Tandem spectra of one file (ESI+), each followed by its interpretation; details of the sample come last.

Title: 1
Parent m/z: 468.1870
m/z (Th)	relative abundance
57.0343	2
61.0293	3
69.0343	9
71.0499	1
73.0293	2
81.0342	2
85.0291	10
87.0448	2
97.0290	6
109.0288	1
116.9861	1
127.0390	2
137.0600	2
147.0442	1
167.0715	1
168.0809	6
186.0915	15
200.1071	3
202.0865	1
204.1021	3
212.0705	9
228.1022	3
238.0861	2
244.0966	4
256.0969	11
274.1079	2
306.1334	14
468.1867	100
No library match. No confident formula. Small ions: 137.0600 C8H9O2+, 127.0390 C6H7O3+, 109.0288 C6H5O2+, 97.0290 C5H5O2+, 85.0291 C4H5O2+, 81.0342 C5H5O+. CE 27.5.

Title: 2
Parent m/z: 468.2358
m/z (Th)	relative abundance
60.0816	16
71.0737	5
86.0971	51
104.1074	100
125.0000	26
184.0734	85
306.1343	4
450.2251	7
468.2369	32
A weak lead: LPC 12:2;O2, C20H38NO9P, [M+H]+. CE 27.5.
Fragment ions: 60.0816: C3H10N+ | 86.0971: C5H12N+ | 104.1074: C5H14NO+ | 125.0000: C2H6O4P+ | 184.0734: C5H15NO4P+ | 450.2251: C20H37NO8P+ loss of H2O | 468.2369: C20H39NO9P+ (precursor)

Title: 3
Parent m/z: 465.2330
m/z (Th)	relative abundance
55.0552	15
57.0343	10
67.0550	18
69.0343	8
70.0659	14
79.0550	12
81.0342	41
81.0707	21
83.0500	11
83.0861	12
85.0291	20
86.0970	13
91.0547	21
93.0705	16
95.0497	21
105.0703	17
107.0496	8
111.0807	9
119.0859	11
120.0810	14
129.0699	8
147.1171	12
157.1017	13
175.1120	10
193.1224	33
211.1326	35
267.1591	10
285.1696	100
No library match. No confident formula. Mass differences fit C6H12O6 to 285.1696. Small ions: 157.1017 C12H13+, 147.1171 C11H15+, 129.0699 C10H9+, 120.0810 C8H10N+, 119.0859 C9H11+, 111.0807 C7H11O+, 107.0496 C7H7O+, 105.0703 C8H9+, 95.0497 C6H7O+, 93.0705 C7H9+, 91.0547 C7H7+, 86.0970 C5H12N+, 83.0861 C6H11+. Commonly read as 91.0547 (benzyl or tropylium), though other structures fit. CE 27.5.

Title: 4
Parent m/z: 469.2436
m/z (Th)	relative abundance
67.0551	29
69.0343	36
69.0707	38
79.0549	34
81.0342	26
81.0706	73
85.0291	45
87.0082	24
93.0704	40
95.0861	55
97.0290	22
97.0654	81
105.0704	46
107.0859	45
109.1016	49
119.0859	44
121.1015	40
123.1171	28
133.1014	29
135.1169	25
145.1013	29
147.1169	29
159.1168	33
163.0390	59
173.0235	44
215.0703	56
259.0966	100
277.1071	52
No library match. No confident formula. Small ions: 159.1168 C12H15+, 147.1169 C11H15+, 145.1013 C11H13+, 135.1169 C10H15+, 133.1014 C10H13+, 123.1171 C9H15+, 121.1015 C9H13+, 119.0859 C9H11+, 109.1016 C8H13+, 107.0859 C8H11+, 105.0704 C8H9+, 97.0654 C6H9O+, 97.0290 C5H5O2+, 95.0861 C7H11+, 93.0704 C7H9+, 87.0082 C3H3O3+, 85.0291 C4H5O2+. CE 27.5.

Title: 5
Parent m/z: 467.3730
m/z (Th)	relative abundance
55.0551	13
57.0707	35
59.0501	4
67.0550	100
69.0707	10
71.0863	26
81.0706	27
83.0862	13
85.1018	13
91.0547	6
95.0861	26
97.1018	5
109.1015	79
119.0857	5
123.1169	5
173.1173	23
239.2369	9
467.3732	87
Ion formula probably C28H51O5+. CE 27.5.
Fragment ions: 55.0551: C4H7+ | 57.0707: C4H9+ | 59.0501: C3H7O+ | 67.0550: C5H7+ | 69.0707: C5H9+ | 71.0863: C5H11+ | 81.0706: C6H9+ | 83.0862: C6H11+ | 85.1018: C6H13+ | 91.0547: C7H7+ | 95.0861: C7H11+ | 97.1018: C7H13+ | 109.1015: C8H13+ | 119.0857: C9H11+ | 123.1169: C9H15+ | 173.1173: C9H17O3+ | 239.2369: C16H31O+ | 467.3732: C28H51O5+ (precursor)

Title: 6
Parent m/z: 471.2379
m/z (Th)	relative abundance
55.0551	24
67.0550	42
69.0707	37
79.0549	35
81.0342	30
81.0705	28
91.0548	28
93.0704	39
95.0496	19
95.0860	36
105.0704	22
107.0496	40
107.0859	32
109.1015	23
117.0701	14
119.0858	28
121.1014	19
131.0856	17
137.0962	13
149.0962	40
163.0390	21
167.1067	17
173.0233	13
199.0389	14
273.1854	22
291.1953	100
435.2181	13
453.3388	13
Ion formula probably C27H35O7+. CE 27.5.
Fragment ions: 55.0551: C4H7+ | 67.0550: C5H7+ | 69.0707: C5H9+ | 79.0549: C6H7+ | 81.0342: C5H5O+ | 81.0705: C6H9+ | 91.0548: C7H7+ | 93.0704: C7H9+ | 95.0496: C6H7O+ | 95.0860: C7H11+ | 105.0704: C8H9+ | 107.0496: C7H7O+ | 107.0859: C8H11+ | 109.1015: C8H13+ | 117.0701: C9H9+ | 119.0858: C9H11+ | 121.1014: C9H13+ | 131.0856: C10H11+ | 137.0962: C9H13O+ | 149.0962: C10H13O+ | 163.0390: C9H7O3+ | 167.1067: C10H15O2+ | 199.0389: C12H7O3+ | 273.1854: C18H25O2+ | 291.1953: C18H27O3+ | 435.2181: C27H31O5+ loss of 2 H2O

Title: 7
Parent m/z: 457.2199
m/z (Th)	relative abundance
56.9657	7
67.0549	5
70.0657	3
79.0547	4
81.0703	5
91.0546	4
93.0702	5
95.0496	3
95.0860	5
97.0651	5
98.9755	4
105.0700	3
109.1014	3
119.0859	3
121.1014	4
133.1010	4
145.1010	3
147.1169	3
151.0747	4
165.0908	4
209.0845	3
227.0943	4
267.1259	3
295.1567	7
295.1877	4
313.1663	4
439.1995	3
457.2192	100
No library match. No confident formula. Small ions: 147.1169 C11H15+, 121.1014 C9H13+, 119.0859 C9H11+, 109.1014 C8H13+, 105.0700 C8H9+, 97.0651 C6H9O+, 95.0860 C7H11+, 95.0496 C6H7O+, 93.0702 C7H9+, 91.0546 C7H7+, 81.0703 C6H9+, 79.0547 C6H7+, 70.0657 C4H8N+, 67.0549 C5H7+. Commonly read as 91.0546 (benzyl or tropylium), 70.0657 (proline immonium), though other structures fit. CE 27.5.

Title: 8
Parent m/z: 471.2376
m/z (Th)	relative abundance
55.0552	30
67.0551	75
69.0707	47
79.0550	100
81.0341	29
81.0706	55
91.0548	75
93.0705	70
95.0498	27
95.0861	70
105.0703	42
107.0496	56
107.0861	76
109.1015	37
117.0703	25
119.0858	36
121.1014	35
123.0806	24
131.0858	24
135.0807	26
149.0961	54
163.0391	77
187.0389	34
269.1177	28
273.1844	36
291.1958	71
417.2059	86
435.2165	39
Ion formula probably C27H35O7+. CE 27.5.
Fragment ions: 55.0552: C4H7+ | 67.0551: C5H7+ | 69.0707: C5H9+ | 79.0550: C6H7+ | 81.0341: C5H5O+ | 81.0706: C6H9+ | 91.0548: C7H7+ | 93.0705: C7H9+ | 95.0498: C6H7O+ | 95.0861: C7H11+ | 105.0703: C8H9+ | 107.0496: C7H7O+ | 107.0861: C8H11+ | 109.1015: C8H13+ | 117.0703: C9H9+ | 119.0858: C9H11+ | 121.1014: C9H13+ | 123.0806: C8H11O+ | 131.0858: C10H11+ | 135.0807: C9H11O+ | 149.0961: C10H13O+ | 163.0391: C9H7O3+ | 187.0389: C11H7O3+ | 269.1177: C17H17O3+ | 291.1958: C18H27O3+ | 417.2059: C27H29O4+ loss of 3 H2O | 435.2165: C27H31O5+ loss of 2 H2O

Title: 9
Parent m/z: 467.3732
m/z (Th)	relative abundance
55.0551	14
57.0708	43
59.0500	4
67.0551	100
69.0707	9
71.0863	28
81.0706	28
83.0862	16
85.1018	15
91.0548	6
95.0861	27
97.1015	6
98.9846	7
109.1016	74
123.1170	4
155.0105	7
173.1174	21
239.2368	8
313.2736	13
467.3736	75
Ion formula probably C28H51O5+. CE 27.5.
Fragment ions: 55.0551: C4H7+ | 57.0708: C4H9+ | 59.0500: C3H7O+ | 67.0551: C5H7+ | 69.0707: C5H9+ | 71.0863: C5H11+ | 81.0706: C6H9+ | 83.0862: C6H11+ | 85.1018: C6H13+ | 91.0548: C7H7+ | 95.0861: C7H11+ | 97.1015: C7H13+ | 109.1016: C8H13+ | 123.1170: C9H15+ | 173.1174: C9H17O3+ | 239.2368: C16H31O+ | 313.2736: C19H37O3+ | 467.3736: C28H51O5+ (precursor)

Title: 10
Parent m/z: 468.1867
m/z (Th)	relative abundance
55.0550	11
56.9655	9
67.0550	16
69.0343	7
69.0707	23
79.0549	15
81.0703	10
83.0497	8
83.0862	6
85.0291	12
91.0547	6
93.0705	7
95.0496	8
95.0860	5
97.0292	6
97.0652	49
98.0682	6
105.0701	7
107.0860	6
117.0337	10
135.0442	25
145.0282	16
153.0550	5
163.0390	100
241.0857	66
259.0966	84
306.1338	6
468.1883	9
Likely formula C22H26O10 ([M+NH4]+, ion C22H30NO10+). CE 27.5.
Fragment ions: 55.0550: C4H7+ | 67.0550: C5H7+ | 69.0343: C4H5O+ | 69.0707: C5H9+ | 79.0549: C6H7+ | 81.0703: C6H9+ | 83.0497: C5H7O+ | 83.0862: C6H11+ | 85.0291: C4H5O2+ | 91.0547: C7H7+ | 93.0705: C7H9+ | 95.0496: C6H7O+ | 95.0860: C7H11+ | 97.0292: C5H5O2+ | 97.0652: C6H9O+ | 105.0701: C8H9+ | 107.0860: C8H11+ | 117.0337: C8H5O+ | 135.0442: C8H7O2+ | 145.0282: C9H5O2+ | 153.0550: C8H9O3+ | 163.0390: C9H7O3+ | 241.0857: C15H13O3+ | 259.0966: C15H15O4+ | 306.1338: C16H20NO5+ | 468.1883: C22H30NO10+ (precursor)

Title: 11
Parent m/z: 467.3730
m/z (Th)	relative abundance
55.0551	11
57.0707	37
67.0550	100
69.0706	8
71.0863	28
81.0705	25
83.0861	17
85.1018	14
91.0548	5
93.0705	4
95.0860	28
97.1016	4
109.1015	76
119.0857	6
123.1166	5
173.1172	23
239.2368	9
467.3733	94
Ion formula probably C28H51O5+. CE 27.5.
Fragment ions: 55.0551: C4H7+ | 57.0707: C4H9+ | 67.0550: C5H7+ | 69.0706: C5H9+ | 71.0863: C5H11+ | 81.0705: C6H9+ | 83.0861: C6H11+ | 85.1018: C6H13+ | 91.0548: C7H7+ | 93.0705: C7H9+ | 95.0860: C7H11+ | 97.1016: C7H13+ | 109.1015: C8H13+ | 119.0857: C9H11+ | 123.1166: C9H15+ | 173.1172: C9H17O3+ | 239.2368: C16H31O+ | 467.3733: C28H51O5+ (precursor)

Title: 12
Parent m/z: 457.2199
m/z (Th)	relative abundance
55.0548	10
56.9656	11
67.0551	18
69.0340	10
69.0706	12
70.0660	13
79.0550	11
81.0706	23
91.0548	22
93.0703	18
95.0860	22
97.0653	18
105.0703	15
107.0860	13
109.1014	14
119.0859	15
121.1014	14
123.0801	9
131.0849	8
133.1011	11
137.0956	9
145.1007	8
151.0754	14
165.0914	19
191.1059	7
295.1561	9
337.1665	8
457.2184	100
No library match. No confident formula. Small ions: 165.0914 C10H13O2+, 133.1011 C10H13+, 121.1014 C9H13+, 119.0859 C9H11+, 109.1014 C8H13+, 107.0860 C8H11+, 105.0703 C8H9+, 97.0653 C6H9O+, 95.0860 C7H11+, 93.0703 C7H9+, 91.0548 C7H7+, 81.0706 C6H9+, 69.0340 C4H5O+, 55.0548 C4H7+. Commonly read as 91.0548 (benzyl or tropylium), though other structures fit. CE 27.5.

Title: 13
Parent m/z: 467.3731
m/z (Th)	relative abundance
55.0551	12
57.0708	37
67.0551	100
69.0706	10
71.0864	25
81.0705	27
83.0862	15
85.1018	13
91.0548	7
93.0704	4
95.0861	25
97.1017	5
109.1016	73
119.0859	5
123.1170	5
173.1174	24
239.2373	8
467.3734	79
Ion formula probably C28H51O5+. CE 27.5.
Fragment ions: 55.0551: C4H7+ | 57.0708: C4H9+ | 67.0551: C5H7+ | 69.0706: C5H9+ | 71.0864: C5H11+ | 81.0705: C6H9+ | 83.0862: C6H11+ | 85.1018: C6H13+ | 91.0548: C7H7+ | 93.0704: C7H9+ | 95.0861: C7H11+ | 97.1017: C7H13+ | 109.1016: C8H13+ | 119.0859: C9H11+ | 123.1170: C9H15+ | 173.1174: C9H17O3+ | 239.2373: C16H31O+ | 467.3734: C28H51O5+ (precursor)

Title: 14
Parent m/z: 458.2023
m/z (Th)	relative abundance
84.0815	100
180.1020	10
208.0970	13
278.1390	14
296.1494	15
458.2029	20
Ion formula probably C21H32NO10+. The call may need more than this one scan. CE 27.5.
Fragment ions: 84.0815: C5H10N+ | 180.1020: C10H14NO2+ | 208.0970: C11H14NO3+ | 278.1390: C15H20NO4+ | 296.1494: C15H22NO5+ | 458.2029: C21H32NO10+ (precursor)

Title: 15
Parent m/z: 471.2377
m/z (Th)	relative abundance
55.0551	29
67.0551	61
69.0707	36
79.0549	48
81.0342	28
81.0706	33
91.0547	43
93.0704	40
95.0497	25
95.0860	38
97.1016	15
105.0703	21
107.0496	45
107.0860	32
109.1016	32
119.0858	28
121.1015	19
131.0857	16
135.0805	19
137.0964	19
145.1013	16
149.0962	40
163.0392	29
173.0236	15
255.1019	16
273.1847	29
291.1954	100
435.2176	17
Ion formula probably C27H35O7+. CE 27.5.
Fragment ions: 55.0551: C4H7+ | 67.0551: C5H7+ | 69.0707: C5H9+ | 79.0549: C6H7+ | 81.0342: C5H5O+ | 81.0706: C6H9+ | 91.0547: C7H7+ | 93.0704: C7H9+ | 95.0497: C6H7O+ | 95.0860: C7H11+ | 97.1016: C7H13+ | 105.0703: C8H9+ | 107.0496: C7H7O+ | 107.0860: C8H11+ | 109.1016: C8H13+ | 119.0858: C9H11+ | 121.1015: C9H13+ | 131.0857: C10H11+ | 135.0805: C9H11O+ | 137.0964: C9H13O+ | 145.1013: C11H13+ | 149.0962: C10H13O+ | 163.0392: C9H7O3+ | 255.1019: C16H15O3+ | 273.1847: C18H25O2+ | 291.1954: C18H27O3+ | 435.2176: C27H31O5+ loss of 2 H2O

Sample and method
Source given for the study: Hydrangea macrophylla
Instrument: Q Exactive
Study: Reference metabolome of Hydrangea macrophylla, several tissues, redundant spectra removed
